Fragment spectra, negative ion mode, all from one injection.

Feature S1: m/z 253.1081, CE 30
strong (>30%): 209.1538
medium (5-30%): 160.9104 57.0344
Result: Best ion formula, uncertain: C13H17O5-. Another ion of the same compound would help confirm this. The spectrum may be mixed. RT = 7.1 min

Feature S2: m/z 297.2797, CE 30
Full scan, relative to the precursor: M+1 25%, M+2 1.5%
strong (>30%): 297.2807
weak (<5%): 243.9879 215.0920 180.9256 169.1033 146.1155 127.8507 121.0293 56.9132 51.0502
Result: Best ion formula, uncertain: C19H37O2-. RT = 7.1 min

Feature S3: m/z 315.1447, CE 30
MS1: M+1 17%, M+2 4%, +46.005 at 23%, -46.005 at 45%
strong (>30%): 59.0138 [C2H3O2-]
medium (5-30%): 315.1454 [C15H23O7- (precursor)] 255.2332 143.0721 [C7H11O3- (C8H12O4 lost)] 87.0087 [C3H3O3-]
Result: The ion is C15H23O7-. This scan alone may not settle the call. (p = 0.93). RT = 7.1 min

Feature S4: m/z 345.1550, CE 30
strong (>30%): 87.0087 [C3H3O3-] 59.0137 [C2H3O2-]
medium (5-30%): 345.1562 [C16H25O8- (precursor)] 273.6964 208.1647 130.8348 98.8976 73.0295 [C3H5O2-]
Result: Best ion formula, uncertain: C16H25O8-. (p = 0.69) The spectrum may be mixed. RT = 7.1 min

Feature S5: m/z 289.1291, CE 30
strong (>30%): 59.0138 [C2H3O2-]
medium (5-30%): 289.1284 [C13H21O7- (precursor)] 228.9770 113.0612 [C6H9O2- (C7H12O5 lost)] 101.0250 [C4H5O3- (C9H16O4 lost)] 97.0657 [C6H9O- (C7H12O6 lost)] 50.0471
Result: Best ion formula, uncertain: C13H21O7-. (p = 0.80) The spectrum may be mixed. RT = 7.1 min

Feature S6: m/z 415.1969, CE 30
strong (>30%): 59.0138 [C2H3O2-]
medium (5-30%): 143.0714 [C7H11O3-] 87.0086 [C3H3O3-] 84.0080 77.9323
Result: Best ion formula, uncertain: C20H31O9-. (p = 0.71) The spectrum may be mixed. RT = 7.1 min

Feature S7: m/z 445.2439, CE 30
strong (>30%): 59.0138 [C2H3O2-]
medium (5-30%): 445.2481 [C22H37O9- (precursor)] 357.2533 128.1621 128.0424 101.8688 97.0661 [C6H9O-] 87.0089 [C3H3O3-]
Result: Best ion formula, uncertain: C22H37O9-. This scan alone may not settle the call. (p = 0.72) The spectrum may be mixed. RT = 7.1 min

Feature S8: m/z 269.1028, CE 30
strong (>30%): 143.0702 59.0138 [C2H3O2-]
Result: Best ion formula, uncertain: C13H17O6-. Another ion of the same compound would help confirm this. (p = 0.85) The spectrum may be mixed. RT = 7.1 min

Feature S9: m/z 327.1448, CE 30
strong (>30%): 327.1455 [C16H23O7- (precursor)] 211.1983 113.0613 [C6H9O2-] 59.0139 [C2H3O2-] 57.0347 [C3H5O-]
Result: Best ion formula, uncertain: C16H23O7-. (p = 0.66) The spectrum may be mixed. RT = 7.1 min

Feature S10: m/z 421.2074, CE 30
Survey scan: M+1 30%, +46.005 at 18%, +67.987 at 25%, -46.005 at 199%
strong (>30%): 227.0401 [C6H11O9- (C13H22O lost)] 136.0867 99.0451 [C5H7O2-] 97.0660 [C6H9O-] 59.0139 [C2H3O2-] 57.0347 [C3H5O-]
Result: Best ion formula, uncertain: C19H33O10-. (p = 0.52). RT = 7.1 min

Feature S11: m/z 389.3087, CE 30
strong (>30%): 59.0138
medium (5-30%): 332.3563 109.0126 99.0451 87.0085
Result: Formula candidates: C22H45O3S- (76% of fragment height). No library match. The spectrum may be mixed. RT = 7.1 min

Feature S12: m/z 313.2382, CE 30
strong (>30%): 313.2392 [C18H33O4- (precursor)] 59.0137 [C2H3O2-]
medium (5-30%): 217.2550 148.0457 124.1036 91.0223 87.0089 [C3H3O3-]
Result: The ion is C18H33O4-. This scan alone may not settle the call. (p = 0.91) The spectrum may be mixed. RT = 7.1 min

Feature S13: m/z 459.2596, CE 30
strong (>30%): 398.3563 97.0660 [C6H9O-] 59.0139 [C2H3O2-]
Result: Best ion formula, uncertain: C23H39O9-. This scan alone may not settle the call. (p = 0.87) The spectrum may be mixed. RT = 7.1 min

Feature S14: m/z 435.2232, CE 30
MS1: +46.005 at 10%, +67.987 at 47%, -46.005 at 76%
strong (>30%): 228.8751 201.0302 154.2031 59.0139 [C2H3O2-] 57.0347 [C3H5O-]
Result: Best ion formula, uncertain: C20H35O10-. This scan alone may not settle the call. (p = 0.84). RT = 7.1 min

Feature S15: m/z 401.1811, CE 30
strong (>30%): 59.0138 [C2H3O2-]
medium (5-30%): 375.7364 338.2530 113.0613 [C6H9O2-]
Result: Best ion formula, uncertain: C19H29O9-. (p = 0.90) The spectrum may be mixed. RT = 7.1 min

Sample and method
Mass spectrometer: Thermo Orbitrap ID-X Tribrid
Sample: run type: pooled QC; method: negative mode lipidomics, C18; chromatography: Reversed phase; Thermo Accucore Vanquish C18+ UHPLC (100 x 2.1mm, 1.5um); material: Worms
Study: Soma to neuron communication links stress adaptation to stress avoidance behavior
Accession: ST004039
